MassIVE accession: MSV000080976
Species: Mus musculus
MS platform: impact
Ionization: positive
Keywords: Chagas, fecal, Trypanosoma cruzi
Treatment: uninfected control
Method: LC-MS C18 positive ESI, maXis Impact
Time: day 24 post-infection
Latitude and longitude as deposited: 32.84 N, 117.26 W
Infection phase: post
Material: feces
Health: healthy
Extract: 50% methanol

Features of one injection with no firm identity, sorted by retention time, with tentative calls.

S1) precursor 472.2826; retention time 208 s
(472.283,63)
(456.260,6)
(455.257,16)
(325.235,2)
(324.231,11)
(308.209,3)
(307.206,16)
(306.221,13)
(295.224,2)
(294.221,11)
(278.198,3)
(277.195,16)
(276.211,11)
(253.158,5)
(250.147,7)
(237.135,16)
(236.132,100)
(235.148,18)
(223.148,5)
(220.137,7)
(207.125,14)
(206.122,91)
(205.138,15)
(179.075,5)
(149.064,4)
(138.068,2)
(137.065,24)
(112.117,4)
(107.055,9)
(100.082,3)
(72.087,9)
Losses from the precursor: NH3 to 455.257. Ion formula probably C26H38N3O5+.
Chance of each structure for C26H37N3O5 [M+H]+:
  COc1cc(CCC(=O)NCCCN(CCCCN)C(=O)CCc2ccc(O)cc2)ccc1O (in silico) (0.07)
  COc1cc(CCC(=O)NCCCCNCCCNC(=O)CCc2ccc(O)cc2)ccc1O (in silico) (0.03)
  something else (0.90)

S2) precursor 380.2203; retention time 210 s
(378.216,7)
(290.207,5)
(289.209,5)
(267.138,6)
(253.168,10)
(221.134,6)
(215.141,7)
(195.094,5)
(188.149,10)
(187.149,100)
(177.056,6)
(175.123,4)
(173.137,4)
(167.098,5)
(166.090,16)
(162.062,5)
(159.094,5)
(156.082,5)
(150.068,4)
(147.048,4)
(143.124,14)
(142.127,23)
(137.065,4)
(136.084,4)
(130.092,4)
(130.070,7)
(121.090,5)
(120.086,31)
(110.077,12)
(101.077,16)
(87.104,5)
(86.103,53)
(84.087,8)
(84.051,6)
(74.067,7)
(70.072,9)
C19H30N3O5+; most likely C19H29N3O5 as [M+H]+. No structure assigned. Much of the strong signal is not assigned to this ion.

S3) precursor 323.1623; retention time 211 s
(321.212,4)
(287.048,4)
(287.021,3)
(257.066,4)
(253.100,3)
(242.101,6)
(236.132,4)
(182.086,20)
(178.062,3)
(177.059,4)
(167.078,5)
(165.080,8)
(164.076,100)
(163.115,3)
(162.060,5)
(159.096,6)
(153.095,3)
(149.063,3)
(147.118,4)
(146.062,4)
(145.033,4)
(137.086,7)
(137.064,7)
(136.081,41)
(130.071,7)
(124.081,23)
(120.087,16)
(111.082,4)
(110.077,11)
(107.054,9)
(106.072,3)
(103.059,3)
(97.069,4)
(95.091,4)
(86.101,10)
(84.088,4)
Ion formula probably C16H23N2O5+. Much of the strong signal is not assigned to this ion.

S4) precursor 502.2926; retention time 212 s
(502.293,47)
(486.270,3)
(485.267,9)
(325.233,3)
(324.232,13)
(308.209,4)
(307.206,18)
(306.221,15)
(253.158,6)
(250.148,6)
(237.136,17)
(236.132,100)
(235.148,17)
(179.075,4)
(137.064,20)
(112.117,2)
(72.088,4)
Ion formula probably C27H40N3O6+.
Chance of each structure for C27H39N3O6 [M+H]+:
  COc1cc(CCC(=O)NCCCN(CCCCN)C(=O)CCc2ccc(O)c(OC)c2)ccc1O (in silico) (0.09)
  COc1cc(CCC(=O)NCCCCNCCCNC(=O)CCc2ccc(O)c(OC)c2)ccc1O (in silico) (0.04)
  something else (0.87)

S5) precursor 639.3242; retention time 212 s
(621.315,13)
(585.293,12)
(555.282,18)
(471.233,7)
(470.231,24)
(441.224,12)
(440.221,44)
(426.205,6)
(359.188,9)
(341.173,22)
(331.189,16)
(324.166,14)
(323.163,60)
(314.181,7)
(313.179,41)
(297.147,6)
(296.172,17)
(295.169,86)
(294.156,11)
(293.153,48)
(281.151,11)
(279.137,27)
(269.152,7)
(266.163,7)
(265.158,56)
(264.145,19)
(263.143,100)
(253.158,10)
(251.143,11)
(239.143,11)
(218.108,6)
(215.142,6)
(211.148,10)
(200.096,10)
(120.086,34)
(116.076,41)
Losses from the precursor: H2O to 621.315, 3 H2O to 585.293. Ion formula probably C30H47N4O11+.
Chance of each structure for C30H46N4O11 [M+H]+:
  CC(C)CC(NC(=O)C(NCC(=O)C(O)C(O)C(O)CO)C(C)O)C(=O)NC(Cc1ccccc1)C(=O)N1CCCC1C(=O)O (in silico) (0.14)
  something else (0.86)

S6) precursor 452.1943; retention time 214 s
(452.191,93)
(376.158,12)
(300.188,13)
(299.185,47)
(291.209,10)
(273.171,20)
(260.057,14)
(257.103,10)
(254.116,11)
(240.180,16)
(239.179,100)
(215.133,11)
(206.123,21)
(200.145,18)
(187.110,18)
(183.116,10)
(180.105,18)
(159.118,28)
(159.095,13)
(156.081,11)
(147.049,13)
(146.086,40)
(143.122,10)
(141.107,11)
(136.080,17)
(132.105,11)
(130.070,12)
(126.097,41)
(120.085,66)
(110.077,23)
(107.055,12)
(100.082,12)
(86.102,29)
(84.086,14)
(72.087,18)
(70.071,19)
No annotation.

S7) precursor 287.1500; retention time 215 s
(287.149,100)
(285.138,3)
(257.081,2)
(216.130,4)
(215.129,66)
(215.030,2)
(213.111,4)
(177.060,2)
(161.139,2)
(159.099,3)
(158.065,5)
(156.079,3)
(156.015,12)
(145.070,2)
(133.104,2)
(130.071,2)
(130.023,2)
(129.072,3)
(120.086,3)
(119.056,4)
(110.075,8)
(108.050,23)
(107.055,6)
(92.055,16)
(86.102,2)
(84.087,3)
C12H24NaO6+; most likely C12H24O6 as [M+Na]+. No structure assigned. Likely class: Carboxylic acids and derivatives. This scan alone may not settle the call.
Chance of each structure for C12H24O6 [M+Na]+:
  3-[2-[2-(2-propoxyethoxy)ethoxy]ethoxy]propanoic acid, CCCOCCOCCOCCOCCC(=O)O (0.39)
  something else (0.61)

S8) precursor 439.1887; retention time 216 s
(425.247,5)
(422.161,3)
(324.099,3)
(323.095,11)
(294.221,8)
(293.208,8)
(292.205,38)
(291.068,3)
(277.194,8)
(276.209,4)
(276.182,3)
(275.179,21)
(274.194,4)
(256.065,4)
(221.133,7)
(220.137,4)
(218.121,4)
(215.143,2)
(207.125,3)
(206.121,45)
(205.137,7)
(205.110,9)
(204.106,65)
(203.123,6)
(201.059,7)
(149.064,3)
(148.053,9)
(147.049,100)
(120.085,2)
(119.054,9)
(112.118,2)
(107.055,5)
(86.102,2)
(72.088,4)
Ion formula probably C24H27N2O6+. This scan alone may not settle the call. Much of the strong signal is not assigned to this ion.
